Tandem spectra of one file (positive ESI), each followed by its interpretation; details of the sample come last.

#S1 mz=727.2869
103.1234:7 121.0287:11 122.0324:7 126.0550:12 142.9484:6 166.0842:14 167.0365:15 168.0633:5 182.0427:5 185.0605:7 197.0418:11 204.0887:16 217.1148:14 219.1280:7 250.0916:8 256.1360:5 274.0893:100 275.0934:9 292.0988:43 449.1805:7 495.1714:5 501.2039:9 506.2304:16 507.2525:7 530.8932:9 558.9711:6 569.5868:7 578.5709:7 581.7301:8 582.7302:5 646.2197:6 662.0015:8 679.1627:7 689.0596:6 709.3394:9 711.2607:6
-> By mass alone: 126.0550 C6H8NO2+, 103.1234 C5H15N2+. Retention time: 1.0 min.

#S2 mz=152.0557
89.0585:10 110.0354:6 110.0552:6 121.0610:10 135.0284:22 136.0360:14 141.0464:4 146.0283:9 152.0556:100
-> Tentative composition C5H6N5O+. Retention time: 0.6 min.

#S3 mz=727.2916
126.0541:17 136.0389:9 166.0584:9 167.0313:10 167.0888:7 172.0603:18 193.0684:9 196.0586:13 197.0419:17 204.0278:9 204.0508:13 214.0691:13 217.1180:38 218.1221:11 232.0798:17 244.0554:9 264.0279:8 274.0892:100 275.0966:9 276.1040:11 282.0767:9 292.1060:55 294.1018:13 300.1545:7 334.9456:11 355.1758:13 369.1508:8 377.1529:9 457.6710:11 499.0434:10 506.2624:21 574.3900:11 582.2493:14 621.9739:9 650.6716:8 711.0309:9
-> Not annotated. Retention time: 1.0 min.

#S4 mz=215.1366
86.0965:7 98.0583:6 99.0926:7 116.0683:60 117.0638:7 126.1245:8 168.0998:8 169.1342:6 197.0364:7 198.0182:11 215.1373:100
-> By mass alone: 117.0638 C4H9N2O2+, 86.0965 C5H12N+. Retention time: 1.0 min.

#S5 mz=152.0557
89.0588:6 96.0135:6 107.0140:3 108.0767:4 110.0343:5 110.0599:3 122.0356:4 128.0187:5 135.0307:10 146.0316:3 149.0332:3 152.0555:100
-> Tentative composition C5H6N5O+. A better scan would help confirm this. Retention time: 0.6 min.

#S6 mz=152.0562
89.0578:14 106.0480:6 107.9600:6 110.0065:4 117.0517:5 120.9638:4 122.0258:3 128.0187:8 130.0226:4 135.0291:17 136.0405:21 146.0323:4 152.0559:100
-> Tentative composition C5H6N5O+. A better scan would help confirm this. Retention time: 0.6 min.

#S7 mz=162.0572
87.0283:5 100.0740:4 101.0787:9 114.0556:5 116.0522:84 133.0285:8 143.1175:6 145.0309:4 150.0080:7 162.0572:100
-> Ranked ion formulas (unconfirmed): C6H12NO2S+ (46% of fragment height). The first would be C6H11NO2S as [M+H]+. If C6H12NO2S+: main product ions: 145.0309 C6H9O2S+, 116.0522 C5H10NS+, 100.0740 C5H10NO+. Retention time: 0.6 min.

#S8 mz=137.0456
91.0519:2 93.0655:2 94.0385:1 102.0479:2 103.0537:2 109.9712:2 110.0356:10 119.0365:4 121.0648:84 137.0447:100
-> Composition C5H5N4O+; not identified further. A better scan would help confirm this. Retention time: 0.6 min.

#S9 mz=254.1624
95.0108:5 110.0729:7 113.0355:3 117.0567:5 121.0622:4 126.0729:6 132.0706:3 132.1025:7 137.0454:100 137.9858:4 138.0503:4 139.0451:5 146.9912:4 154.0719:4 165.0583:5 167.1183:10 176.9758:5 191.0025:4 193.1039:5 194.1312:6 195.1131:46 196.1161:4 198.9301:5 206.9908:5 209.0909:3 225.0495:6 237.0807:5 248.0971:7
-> C11H20N5O2+; most likely C11H19N5O2 as [M+H]+. No structure assigned. A better scan would help confirm this. Confidence 0.92. Retention time: 0.7 min.
Fragment ions: 154.0719 C5H8N5O+; 137.0454 C5H5N4O+
Possible structures for C11H19N5O2 [M+H]+ (probability): 0.46 Verpacamide A, NC(N)=NCCCC1NC(=O)C2CCCN2C1=O; 0.54 other

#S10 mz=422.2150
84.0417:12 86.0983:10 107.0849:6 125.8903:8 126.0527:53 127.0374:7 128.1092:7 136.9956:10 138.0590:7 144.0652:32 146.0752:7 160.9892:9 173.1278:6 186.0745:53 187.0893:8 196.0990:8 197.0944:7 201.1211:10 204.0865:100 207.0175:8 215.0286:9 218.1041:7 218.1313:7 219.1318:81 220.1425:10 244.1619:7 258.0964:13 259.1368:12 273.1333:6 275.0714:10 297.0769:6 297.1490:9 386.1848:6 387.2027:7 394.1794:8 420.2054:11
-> Tentative composition C17H32N3O9+. Confidence 0.56. Retention time: 0.6 min.
Fragment ions: 394.1794 C15H28N3O9+; 275.0714 C9H13N3O7+•; 258.0964 C11H16NO6+; 244.1619 C11H22N3O3+; 220.1425 C12H18N3O+; 219.1318 C9H19N2O4+; 215.0286 C7H7N2O6+; 204.0865 C8H14NO5+; 201.1211 C9H17N2O3+; 197.0944 C14H13O+; 186.0745 C8H12NO4+; 173.1278 C8H17N2O2+; 144.0652 C6H10NO3+; 127.0374 C6H7O3+; 126.0527 C6H8NO2+; 107.0849 C8H11+
Possible structures for C17H31N3O9 [M+H]+ (probability): 0.11 CC(=O)NC1C(OCC(NC(=O)C(N)CC(C)C)C(=O)O)OC(CO)C(O)C1O (in silico); 0.89 other

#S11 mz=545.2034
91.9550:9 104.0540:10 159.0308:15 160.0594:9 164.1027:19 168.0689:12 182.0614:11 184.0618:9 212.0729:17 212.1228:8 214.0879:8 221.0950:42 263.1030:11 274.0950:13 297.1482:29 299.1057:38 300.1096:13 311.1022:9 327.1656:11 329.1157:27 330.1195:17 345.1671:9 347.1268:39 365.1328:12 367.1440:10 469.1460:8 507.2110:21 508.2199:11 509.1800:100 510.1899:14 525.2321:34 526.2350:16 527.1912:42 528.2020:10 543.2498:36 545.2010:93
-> Tentative composition C28H33O11+. Confidence 0.53. Retention time: 0.6 min.
Fragment ions: 545.2010 C28H33O11+ precursor; 527.1912 C28H31O10+; 509.1800 C28H29O9+; 469.1460 C25H25O9+; 365.1328 C22H21O5+; 347.1268 C22H19O4+; 345.1671 C20H25O5+; 299.1057 C21H15O2+; 297.1482 C19H21O3+; 274.0950 C19H14O2+•; 263.1030 C18H15O2+; 221.0950 C16H13O+
Possible structures for C28H32O11 [M+H]+ (probability): 0.22 Physalin d, CC12CC3OC(=O)C1COC14OC5(C2C1=O)C(O)(CCC1C4CC(O)C2(O)CC=CC(=O)C12C)C(=O)OC35C; 0.06 Physalin E, CC12CC3OC(=O)C1COC14OC5(C2C1=O)C(O)(CCC1C4C(O)CC2(O)CC=CC(=O)C12C)C(=O)OC35C; 0.72 other

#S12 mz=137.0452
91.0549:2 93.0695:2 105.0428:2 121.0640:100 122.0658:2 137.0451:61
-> Tentative composition C5H5N4O+. A better scan would help confirm this. Much of the strong signal is not assigned to this ion. Retention time: 0.6 min.

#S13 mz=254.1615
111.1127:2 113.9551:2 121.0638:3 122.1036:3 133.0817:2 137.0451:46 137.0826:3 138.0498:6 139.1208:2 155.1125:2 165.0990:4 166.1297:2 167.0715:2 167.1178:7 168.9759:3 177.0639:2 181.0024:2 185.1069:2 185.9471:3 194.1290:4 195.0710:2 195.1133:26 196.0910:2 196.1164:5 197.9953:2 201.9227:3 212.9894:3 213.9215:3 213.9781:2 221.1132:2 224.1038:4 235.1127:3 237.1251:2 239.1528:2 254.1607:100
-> C11H20N5O2+; most likely C11H19N5O2 as [M+H]+. No structure assigned. A better scan would help confirm this. Confidence 0.92. Retention time: 0.7 min.
Fragment ions: 254.1607 C11H20N5O2+ precursor; 167.1178 C9H15N2O+; 139.1208 C8H15N2+; 137.0451 C5H5N4O+; 121.0638 C8H9O+
Possible structures for C11H19N5O2 [M+H]+ (probability): 0.46 Verpacamide A, NC(N)=NCCCC1NC(=O)C2CCCN2C1=O; 0.54 other

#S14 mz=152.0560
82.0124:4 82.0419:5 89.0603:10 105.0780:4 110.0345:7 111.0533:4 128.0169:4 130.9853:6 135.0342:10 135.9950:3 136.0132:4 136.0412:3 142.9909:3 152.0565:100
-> Composition C5H6N5O+; not identified further. A better scan would help confirm this. Retention time: 0.6 min.

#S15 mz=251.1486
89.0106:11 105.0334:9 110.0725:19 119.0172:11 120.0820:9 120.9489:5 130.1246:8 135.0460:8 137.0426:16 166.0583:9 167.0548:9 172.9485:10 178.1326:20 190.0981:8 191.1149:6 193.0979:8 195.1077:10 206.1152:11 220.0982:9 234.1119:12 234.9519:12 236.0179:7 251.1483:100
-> Tentative composition C12H19N4O2+. A better scan would help confirm this. Retention time: 1.0 min.

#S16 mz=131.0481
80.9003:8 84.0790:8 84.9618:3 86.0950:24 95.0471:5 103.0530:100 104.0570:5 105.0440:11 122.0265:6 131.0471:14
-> Precursor loses CO to 103.0530. By mass alone: 103.0530 C8H7+, 84.0790 C5H10N+. Retention time: 1.0 min.

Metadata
Organism or sample type: Homo sapiens
Acquired on: maXis
Study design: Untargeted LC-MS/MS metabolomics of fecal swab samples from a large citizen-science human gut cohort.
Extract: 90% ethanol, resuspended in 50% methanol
Material: feces
Project: AmericanGut3K dataset
